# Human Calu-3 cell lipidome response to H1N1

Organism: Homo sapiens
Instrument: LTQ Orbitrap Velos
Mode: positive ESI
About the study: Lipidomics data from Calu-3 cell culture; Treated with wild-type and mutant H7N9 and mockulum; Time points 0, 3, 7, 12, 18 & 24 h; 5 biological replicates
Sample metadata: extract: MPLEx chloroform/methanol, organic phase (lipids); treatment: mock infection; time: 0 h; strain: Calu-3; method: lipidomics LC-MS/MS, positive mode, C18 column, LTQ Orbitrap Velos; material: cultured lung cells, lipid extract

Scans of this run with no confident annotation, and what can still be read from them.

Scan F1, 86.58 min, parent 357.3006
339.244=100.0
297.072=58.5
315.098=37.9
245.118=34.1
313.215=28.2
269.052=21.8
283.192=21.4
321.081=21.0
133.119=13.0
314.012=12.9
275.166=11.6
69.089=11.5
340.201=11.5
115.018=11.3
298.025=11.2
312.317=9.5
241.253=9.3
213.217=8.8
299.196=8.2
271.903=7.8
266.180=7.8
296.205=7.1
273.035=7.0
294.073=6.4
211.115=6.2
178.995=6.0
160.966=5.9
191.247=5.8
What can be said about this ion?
Ion formula probably C21H41O4+. A better scan would help confirm this.

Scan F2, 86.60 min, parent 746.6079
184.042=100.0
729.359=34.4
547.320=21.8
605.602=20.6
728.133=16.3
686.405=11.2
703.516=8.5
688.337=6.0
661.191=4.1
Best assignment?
Ion formula probably C42H85NO7P+. A better scan would help confirm this.

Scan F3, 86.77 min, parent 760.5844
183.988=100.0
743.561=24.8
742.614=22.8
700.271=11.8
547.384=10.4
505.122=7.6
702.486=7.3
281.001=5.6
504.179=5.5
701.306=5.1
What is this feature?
Ion formula probably C42H83NO8P+.

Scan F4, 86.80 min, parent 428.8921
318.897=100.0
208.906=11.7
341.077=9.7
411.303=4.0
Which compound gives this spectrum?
Reads as inorganic or metal-containing ion. Estimated probability 0.80.

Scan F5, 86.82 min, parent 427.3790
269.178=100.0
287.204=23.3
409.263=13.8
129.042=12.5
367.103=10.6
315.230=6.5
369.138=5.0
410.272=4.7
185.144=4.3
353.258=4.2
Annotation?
Ion formula C26H51O4+; adduct and structure open. A better scan would help confirm this. Much of the strong signal is not assigned to this ion.

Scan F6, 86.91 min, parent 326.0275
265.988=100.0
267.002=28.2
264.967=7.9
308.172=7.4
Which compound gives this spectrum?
Reads as inorganic or metal-containing ion. A better scan would help confirm this. Estimated probability 0.78.

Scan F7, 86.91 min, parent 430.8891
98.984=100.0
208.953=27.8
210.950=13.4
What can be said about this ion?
Reads as inorganic or metal-containing ion. Estimated probability 0.80.

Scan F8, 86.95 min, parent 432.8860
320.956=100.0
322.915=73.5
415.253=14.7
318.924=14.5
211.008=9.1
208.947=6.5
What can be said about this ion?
Reads as inorganic or metal-containing ion. Estimated probability 0.80.

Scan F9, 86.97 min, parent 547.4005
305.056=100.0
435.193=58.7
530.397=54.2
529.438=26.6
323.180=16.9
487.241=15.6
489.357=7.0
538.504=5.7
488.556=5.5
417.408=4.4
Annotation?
Ion formula C33H55O6+; adduct and structure open. A better scan would help confirm this. Much of the strong signal is not assigned to this ion.

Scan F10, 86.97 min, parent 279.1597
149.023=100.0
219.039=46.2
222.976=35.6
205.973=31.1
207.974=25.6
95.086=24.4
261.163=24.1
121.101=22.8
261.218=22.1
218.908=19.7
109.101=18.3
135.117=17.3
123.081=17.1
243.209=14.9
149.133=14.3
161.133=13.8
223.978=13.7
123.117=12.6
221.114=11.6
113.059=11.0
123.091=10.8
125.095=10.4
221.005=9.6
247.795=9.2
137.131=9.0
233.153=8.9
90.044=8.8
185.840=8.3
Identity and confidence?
Ion formula C16H23O4+; adduct and structure open.

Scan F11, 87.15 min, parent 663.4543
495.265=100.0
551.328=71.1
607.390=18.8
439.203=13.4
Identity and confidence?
Losses from the precursor: C4H8 to 607.390. [M+H]+ of C42H63O4P, probably Tris(2,4-di-tert-butylphenyl)phosphate, CC(C)(C)c1ccc(OP(=O)(Oc2ccc(C(C)(C)C)cc2C(C)(C)C)Oc2ccc(C(C)(C)C)cc2C(C)(C)C)c(C(C)(C)C)c1. Class: Organic phosphoric acids and derivatives. Estimated probability 0.80.
Structure candidates for C42H63O4P [M+H]+, most likely first: Tris(2,4-di-tert-butylphenyl)phosphate, CC(C)(C)c1ccc(OP(=O)(Oc2ccc(C(C)(C)C)cc2C(C)(C)C)Oc2ccc(C(C)(C)C)cc2C(C)(C)C)c(C(C)(C)C)c1 (0.80); tris(3,5-ditert-butylphenyl) phosphate, CC(C)(C)c1cc(OP(=O)(Oc2cc(C(C)(C)C)cc(C(C)(C)C)c2)Oc2cc(C(C)(C)C)cc(C(C)(C)C)c2)cc(C(C)(C)C)c1 (0.04); none of these (0.16)

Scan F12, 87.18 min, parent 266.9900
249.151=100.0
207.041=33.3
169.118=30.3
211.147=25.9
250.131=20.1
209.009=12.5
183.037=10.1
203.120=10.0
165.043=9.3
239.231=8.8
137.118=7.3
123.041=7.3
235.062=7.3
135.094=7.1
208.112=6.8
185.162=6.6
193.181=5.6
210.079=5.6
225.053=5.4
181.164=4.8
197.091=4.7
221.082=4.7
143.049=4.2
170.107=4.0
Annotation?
Reads as inorganic or metal-containing ion. A better scan would help confirm this. Estimated probability 0.78.

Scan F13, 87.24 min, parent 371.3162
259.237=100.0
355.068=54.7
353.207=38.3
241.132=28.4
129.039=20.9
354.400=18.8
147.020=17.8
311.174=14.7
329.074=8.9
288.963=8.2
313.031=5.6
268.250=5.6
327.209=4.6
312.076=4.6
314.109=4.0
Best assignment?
Ion formula C22H43O4+; adduct and structure open. A better scan would help confirm this. Much of the strong signal is not assigned to this ion.

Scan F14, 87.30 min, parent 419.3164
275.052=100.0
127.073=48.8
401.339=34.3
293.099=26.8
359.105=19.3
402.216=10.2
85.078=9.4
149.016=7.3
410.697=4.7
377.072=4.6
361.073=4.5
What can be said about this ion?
Ion formula probably C26H43O4+. A better scan would help confirm this. Much of the strong signal is not assigned to this ion.

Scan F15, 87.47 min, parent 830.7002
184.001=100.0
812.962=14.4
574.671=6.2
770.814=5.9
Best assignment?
Ion formula probably C48H97NO7P+. Estimated probability 0.67.

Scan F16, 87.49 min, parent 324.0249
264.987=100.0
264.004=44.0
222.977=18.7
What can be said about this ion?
Losses from the precursor: C2H4O2 to 264.004. Tentative formulas, best first: C8H16KNO8P+ (score 0.72, explains 100%). Top candidate: [M+K]+ of C8H16NO8P.

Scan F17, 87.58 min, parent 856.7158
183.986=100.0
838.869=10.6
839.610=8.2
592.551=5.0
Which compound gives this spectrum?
Ion formula probably C50H99NO7P+. A better scan would help confirm this. Much of the strong signal is not assigned to this ion.

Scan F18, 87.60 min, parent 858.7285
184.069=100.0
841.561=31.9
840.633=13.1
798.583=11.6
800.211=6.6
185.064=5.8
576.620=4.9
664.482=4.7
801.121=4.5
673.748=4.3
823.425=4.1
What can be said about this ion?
Ion formula probably C50H101NO7P+. This ion alone may not settle the call.

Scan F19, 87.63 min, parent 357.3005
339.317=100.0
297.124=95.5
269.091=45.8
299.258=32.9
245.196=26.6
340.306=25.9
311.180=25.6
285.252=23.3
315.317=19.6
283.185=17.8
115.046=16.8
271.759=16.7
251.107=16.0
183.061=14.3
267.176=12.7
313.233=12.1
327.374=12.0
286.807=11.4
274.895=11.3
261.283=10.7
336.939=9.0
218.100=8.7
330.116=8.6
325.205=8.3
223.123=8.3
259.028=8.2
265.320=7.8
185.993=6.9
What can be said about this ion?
Ion formula probably C21H41O4+.
